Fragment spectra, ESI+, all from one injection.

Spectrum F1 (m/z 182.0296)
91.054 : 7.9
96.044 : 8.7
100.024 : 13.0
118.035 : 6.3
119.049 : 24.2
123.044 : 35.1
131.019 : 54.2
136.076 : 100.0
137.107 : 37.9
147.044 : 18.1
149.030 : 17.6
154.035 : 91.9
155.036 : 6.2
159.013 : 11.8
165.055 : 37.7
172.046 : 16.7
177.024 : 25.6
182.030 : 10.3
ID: Precursor loses CO to 154.035. No confident formula. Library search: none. RT = 20 s

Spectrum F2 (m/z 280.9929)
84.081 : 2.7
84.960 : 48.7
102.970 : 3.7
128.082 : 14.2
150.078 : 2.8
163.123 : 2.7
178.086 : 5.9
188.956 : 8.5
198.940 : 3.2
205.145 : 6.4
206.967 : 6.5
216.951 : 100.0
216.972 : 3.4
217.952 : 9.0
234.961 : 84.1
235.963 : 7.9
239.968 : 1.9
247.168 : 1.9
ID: Likely inorganic or metal-containing ion. Estimated probability 0.80. RT = 17 s

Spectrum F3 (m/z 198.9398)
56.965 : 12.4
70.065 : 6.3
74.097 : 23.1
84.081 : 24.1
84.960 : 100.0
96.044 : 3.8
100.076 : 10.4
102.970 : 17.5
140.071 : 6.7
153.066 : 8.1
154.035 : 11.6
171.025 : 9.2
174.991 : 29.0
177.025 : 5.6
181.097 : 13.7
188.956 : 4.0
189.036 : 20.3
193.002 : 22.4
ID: Probably not a sample metabolite as such: calcium adduct ion, CaCH3O9+. Estimated probability 0.62. RT = 19 s

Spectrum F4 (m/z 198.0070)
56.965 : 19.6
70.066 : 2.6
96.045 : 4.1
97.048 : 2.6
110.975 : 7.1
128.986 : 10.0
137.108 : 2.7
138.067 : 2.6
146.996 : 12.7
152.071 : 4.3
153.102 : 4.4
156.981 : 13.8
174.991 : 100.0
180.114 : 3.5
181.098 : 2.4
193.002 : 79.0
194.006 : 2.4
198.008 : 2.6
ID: Probably not a sample metabolite as such: calcium adduct ion, CaC6H8NO4+. Estimated probability 0.94. RT = 22 s

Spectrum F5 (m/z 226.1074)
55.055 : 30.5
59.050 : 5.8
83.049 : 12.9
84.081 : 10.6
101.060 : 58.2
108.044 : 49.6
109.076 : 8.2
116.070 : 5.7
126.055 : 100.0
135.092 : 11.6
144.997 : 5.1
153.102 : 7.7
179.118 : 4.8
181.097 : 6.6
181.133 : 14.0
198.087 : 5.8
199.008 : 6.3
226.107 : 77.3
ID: Ion C11H16NO4+, likely [M+H]+ of C11H15NO4; structure open. Estimated probability 0.80. RT = 21 s.
Fragment ions: 226.107: C11H16NO4+ (precursor); 126.055: C6H8NO2+; 116.070: C5H10NO2+; 108.044: C6H6NO+; 101.060: C5H9O2+; 84.081: C5H10N+; 83.049: C5H7O+; 59.050: C3H7O+; 55.055: C4H7+
Structure candidates for C11H15NO4 [M+H]+, most likely first: 5-(3-hydroxy-2-methyl-4-oxo-1-pyridinyl)pentanoic acid, Cc1c(O)c(=O)ccn1CCCCC(=O)O (0.24); other (0.76)

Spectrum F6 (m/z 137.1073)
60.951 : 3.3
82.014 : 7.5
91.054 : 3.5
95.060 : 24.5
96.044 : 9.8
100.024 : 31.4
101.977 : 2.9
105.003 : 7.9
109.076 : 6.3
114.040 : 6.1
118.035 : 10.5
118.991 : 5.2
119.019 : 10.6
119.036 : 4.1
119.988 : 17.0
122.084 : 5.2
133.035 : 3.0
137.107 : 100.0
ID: Ion C8H13N2+, likely [M+H]+ of C8H12N2; structure open. RT = 17 s

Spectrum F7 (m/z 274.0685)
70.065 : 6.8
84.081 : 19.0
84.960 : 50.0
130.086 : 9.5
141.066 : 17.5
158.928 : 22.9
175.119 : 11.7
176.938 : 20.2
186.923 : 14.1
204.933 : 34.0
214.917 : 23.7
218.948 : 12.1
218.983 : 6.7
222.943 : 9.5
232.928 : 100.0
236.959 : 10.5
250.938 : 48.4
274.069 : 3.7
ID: Fragments with one fitting formula: 141.066 C6H9N2O2+, 130.086 C6H12NO2+, 84.081 C5H10N+, 70.065 C4H8N+. No confident formula. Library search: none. RT = 17 s

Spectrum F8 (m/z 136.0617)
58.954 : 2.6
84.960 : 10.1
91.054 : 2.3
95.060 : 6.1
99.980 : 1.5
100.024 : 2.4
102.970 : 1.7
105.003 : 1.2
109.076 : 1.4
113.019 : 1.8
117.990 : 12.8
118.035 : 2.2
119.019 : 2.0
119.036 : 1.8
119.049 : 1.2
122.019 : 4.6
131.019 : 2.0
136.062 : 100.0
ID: Ion formula C5H6N5+; adduct and structure open. RT = 18 s

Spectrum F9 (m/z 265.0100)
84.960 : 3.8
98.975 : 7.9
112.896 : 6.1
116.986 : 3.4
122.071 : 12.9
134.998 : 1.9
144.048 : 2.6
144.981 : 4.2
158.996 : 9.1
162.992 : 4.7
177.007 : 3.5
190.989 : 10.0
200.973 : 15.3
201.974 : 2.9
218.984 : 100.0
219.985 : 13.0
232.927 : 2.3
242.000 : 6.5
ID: Likely inorganic or metal-containing ion. Estimated probability 0.80. RT = 15 s

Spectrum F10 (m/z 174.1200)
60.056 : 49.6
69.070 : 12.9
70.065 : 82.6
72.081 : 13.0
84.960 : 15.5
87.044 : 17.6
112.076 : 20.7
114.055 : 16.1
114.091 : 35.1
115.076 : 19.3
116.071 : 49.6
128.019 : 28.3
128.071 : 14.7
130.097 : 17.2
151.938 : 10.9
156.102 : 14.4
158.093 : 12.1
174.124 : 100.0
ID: No confident formula. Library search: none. RT = 17 s

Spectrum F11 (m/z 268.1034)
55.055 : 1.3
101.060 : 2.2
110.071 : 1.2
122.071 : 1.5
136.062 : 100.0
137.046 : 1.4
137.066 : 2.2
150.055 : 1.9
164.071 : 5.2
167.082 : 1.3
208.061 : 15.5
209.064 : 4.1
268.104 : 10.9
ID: [M+H]+ of C10H13N5O4, probably Adenosine, Nc1ncnc2c1ncn2C1OC(CO)C(O)C1O. Estimated probability 0.72. RT = 22 s.
Fragment ions: 268.104: C10H14N5O4+ (precursor); 136.062: C5H6N5+ protonated adenine
Structure candidates for C10H13N5O4 [M+H]+, most likely first: Adenosine, Nc1ncnc2c1ncn2C1OC(CO)C(O)C1O (0.72); other (0.28)

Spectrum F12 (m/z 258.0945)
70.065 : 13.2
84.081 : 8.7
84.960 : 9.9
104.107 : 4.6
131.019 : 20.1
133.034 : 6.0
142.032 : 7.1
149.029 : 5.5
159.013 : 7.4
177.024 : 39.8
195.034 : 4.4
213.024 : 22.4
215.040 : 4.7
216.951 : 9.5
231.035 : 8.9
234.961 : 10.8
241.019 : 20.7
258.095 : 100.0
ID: Tentative composition C9H17NNaO6+. This ion alone may not settle the call. RT = 20 s

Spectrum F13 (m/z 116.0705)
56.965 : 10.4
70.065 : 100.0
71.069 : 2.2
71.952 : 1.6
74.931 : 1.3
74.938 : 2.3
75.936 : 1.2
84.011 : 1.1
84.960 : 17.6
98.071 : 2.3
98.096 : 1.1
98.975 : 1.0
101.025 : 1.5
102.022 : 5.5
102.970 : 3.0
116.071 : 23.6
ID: [M+H]+ of C5H9NO2, probably Proline, O=C(O)C1CCCN1. This scan alone may not settle the call. Estimated probability 0.87. RT = 15 s.
Fragment ions: 116.071: C5H10NO2+ (precursor); 70.065: C4H8N+ pyrrolinium (proline/pyrrolidine immonium)
Structure candidates for C5H9NO2 [M+H]+, most likely first: Proline, O=C(O)C1CCCN1 (0.87); other (0.13)

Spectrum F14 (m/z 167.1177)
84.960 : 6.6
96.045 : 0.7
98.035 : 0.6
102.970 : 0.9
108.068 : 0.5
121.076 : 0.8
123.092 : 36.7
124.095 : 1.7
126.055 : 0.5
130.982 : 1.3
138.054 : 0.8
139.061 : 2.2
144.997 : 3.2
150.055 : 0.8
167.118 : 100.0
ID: Ion formula C9H15N2O+; adduct and structure open. This scan alone may not settle the call. Estimated probability 0.97. RT = 22 s.
Fragment ions: 167.118: C9H15N2O+ (precursor); 123.092: C7H11N2+

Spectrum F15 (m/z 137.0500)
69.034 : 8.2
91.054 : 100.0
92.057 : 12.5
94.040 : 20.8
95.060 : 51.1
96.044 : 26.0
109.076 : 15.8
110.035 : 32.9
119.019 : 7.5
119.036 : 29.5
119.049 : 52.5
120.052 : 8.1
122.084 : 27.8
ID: No confident formula. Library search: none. RT = 19 s

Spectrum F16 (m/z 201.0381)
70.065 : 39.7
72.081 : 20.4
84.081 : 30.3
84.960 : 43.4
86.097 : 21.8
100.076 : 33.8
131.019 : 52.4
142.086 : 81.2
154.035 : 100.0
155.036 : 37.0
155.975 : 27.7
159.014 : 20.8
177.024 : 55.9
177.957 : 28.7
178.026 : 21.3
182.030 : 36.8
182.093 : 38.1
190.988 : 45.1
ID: Tentative composition C7H6N4NaO2+. This ion alone may not settle the call. Much of the strong signal is not assigned to this ion. RT = 19 s

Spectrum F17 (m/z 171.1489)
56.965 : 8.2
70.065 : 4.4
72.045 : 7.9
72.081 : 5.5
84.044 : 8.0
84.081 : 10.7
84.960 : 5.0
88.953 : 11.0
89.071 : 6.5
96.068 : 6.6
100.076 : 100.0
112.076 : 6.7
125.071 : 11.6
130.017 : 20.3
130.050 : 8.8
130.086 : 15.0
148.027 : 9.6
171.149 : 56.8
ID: Ion formula C9H19N2O+; adduct and structure open. This scan alone may not settle the call. Estimated probability 0.96. RT = 16 s.
Fragment ions: 171.149: C9H19N2O+ (precursor); 112.076: C6H10NO+; 100.076: C5H10NO+; 89.071: C3H9N2O+; 84.081: C5H10N+; 84.044: C4H6NO+; 72.081: C4H10N+; 72.045: C3H6NO+; 70.065: C4H8N+

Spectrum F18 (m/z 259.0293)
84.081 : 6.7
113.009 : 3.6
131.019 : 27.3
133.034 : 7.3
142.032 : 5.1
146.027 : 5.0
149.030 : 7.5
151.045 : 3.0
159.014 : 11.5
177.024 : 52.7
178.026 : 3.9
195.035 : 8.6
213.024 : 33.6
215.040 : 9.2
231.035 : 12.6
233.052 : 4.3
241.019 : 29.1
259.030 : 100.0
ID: Precursor loses H2O to 241.019, CO to 231.035, CO2 to 215.040, CH2O2 to 213.024. Candidate ion formulas, none certain: C10H12ClN2O2S+, score 0.54; C9H12N2O3PS+, score 0.14. The first would be C10H11ClN2O2S as [M+H]+. Under C10H12ClN2O2S+: fragments: 241.019 C10H10ClN2OS+, 231.035 C9H12ClN2OS+, 215.040 C9H12ClN2S+, 213.024 C9H10ClN2S+, 177.024 C6H10ClN2S+, 146.027 C5H8NO2S+, 142.032 C6H8NOS+, 84.081 C5H10N+. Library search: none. RT = 22 s

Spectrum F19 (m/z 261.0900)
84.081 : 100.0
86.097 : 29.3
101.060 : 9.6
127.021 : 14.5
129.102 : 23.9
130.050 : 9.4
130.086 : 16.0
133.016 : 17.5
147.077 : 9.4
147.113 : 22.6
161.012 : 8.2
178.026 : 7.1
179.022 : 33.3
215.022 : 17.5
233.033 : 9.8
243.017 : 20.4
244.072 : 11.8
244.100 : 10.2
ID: Tentative composition C10H17N2O4S+. This ion alone may not settle the call. Estimated probability 0.67. RT = 20 s.
Fragment ions: 147.113: C6H15N2O2+; 147.077: C5H11N2O3+; 130.086: C6H12NO2+; 130.050: C5H8NO3+; 129.102: C6H13N2O+; 127.021: C6H7OS+; 101.060: C5H9O2+; 86.097: C5H12N+; 84.081: C5H10N+

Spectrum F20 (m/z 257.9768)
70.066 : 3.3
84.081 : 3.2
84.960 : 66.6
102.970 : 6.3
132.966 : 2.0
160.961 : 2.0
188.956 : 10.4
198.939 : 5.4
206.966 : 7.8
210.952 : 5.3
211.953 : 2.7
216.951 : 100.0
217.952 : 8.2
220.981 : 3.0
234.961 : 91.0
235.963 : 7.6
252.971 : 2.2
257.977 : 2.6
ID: Likely inorganic or metal-containing ion. Estimated probability 0.80. RT = 15 s

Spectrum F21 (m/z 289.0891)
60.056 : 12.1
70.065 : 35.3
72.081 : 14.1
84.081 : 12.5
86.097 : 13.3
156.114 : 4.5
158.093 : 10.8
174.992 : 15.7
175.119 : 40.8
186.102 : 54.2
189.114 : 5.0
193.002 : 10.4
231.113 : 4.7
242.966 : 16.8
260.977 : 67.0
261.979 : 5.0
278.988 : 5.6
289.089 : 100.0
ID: Fragments with one fitting formula: 86.097 C5H12N+, 84.081 C5H10N+, 72.081 C4H10N+, 70.065 C4H8N+. No confident formula. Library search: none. RT = 20 s

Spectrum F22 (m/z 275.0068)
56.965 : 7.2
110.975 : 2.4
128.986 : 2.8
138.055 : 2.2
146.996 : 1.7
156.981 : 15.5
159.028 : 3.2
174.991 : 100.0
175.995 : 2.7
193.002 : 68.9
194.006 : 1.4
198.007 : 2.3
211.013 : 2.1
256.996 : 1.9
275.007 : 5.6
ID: Likely metal adduct ion. Estimated probability 0.73. RT = 21 s

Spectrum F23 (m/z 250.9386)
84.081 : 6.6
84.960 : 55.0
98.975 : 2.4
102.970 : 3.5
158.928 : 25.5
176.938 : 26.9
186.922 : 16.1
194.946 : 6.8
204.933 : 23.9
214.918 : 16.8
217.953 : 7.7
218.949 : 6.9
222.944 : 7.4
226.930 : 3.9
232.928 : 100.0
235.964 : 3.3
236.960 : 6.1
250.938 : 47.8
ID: Likely inorganic or metal-containing ion. Estimated probability 0.80. RT = 18 s

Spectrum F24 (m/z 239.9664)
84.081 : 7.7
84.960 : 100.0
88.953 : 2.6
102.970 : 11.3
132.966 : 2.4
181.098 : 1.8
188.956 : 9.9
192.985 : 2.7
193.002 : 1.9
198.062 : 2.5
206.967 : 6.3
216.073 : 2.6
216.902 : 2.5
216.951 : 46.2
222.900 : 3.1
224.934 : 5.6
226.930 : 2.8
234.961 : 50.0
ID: Likely inorganic or metal-containing ion. Estimated probability 0.80. RT = 18 s

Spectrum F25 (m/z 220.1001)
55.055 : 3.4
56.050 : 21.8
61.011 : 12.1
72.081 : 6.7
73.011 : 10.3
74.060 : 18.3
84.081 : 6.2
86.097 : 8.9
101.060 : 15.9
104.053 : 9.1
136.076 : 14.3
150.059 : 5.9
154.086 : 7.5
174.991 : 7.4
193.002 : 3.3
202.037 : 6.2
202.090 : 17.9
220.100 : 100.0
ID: Ion C9H18NO3S+, likely [M+H]+ of C9H17NO3S; structure open. Estimated probability 0.76. RT = 21 s.
Fragment ions: 220.100: C9H18NO3S+ (precursor); 202.090: C9H16NO2S+; 154.086: C8H12NO2+; 150.059: C5H12NO2S+; 136.076: C8H10NO+; 104.053: C4H10NS+; 101.060: C5H9O2+; 86.097: C5H12N+; 84.081: C5H10N+; 74.060: C3H8NO+; 73.011: C3H5S+; 72.081: C4H10N+; 61.011: C2H5S+; 56.050: C3H6N+; 55.055: C4H7+

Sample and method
Sample origin: Rattus norvegicus
Mass spectrometer: Q Exactive
Study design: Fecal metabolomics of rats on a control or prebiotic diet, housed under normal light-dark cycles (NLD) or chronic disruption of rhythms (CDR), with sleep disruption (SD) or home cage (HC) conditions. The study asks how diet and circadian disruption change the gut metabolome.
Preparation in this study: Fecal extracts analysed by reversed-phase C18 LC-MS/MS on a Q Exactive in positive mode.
Sample: material: feces; setting: chronic disruption of rhythms; treatment: control diet
Study: ONR Primary - Rat - fecal
Tags: ONR, Stool, metabolomics, sleep, GNPS
